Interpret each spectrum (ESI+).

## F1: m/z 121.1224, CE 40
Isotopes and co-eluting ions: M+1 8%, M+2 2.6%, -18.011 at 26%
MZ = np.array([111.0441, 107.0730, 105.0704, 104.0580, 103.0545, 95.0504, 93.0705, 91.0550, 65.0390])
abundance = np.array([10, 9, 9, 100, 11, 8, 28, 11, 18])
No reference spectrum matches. Formula: undetermined. RT 137 s.

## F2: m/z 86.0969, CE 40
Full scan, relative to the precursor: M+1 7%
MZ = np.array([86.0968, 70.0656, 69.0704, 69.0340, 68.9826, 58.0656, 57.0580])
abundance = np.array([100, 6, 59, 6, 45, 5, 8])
C5H12N+; most likely C5H11N as [M+H]+. No structure assigned. Confidence 0.79. RT 137 s.
Peak assignments: 58.0656: C3H8N+ | 69.0704: C5H9+ | 70.0656: C4H8N+ | 86.0968: precursor
Possible structures for C5H11N [M+H]+ (probability): Piperidine, C1CCNCC1 0.45 | Cyclopentylamine, NC1CCCC1 0.12 | pent-1-en-2-amine, C=C(N)CCC 0.06 | pentan-2-imine, CCCC(C)=N 0.05 | 2-methylbutan-1-imine, CCC(C)C=N 0.04 | none of these 0.28

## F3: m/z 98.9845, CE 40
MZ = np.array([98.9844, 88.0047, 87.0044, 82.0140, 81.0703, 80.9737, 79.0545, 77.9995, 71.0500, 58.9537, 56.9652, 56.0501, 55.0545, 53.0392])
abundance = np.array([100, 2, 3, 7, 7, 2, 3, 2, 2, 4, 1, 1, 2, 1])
Ion formula probably H4O4P+. Possibly formed in the source. The spectrum may be mixed. RT 137 s.

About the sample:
Source: Homo sapiens
Mass spectrometer: Thermo Q Exactive HF-X Orbitrap
This injection: strain: SNU-668 Erastin-resistant; genotype: ESRP1 knockdown (shRNA); method: positive ion mode; material: gastric cancer cells; sample source: siESRP1_1
Project: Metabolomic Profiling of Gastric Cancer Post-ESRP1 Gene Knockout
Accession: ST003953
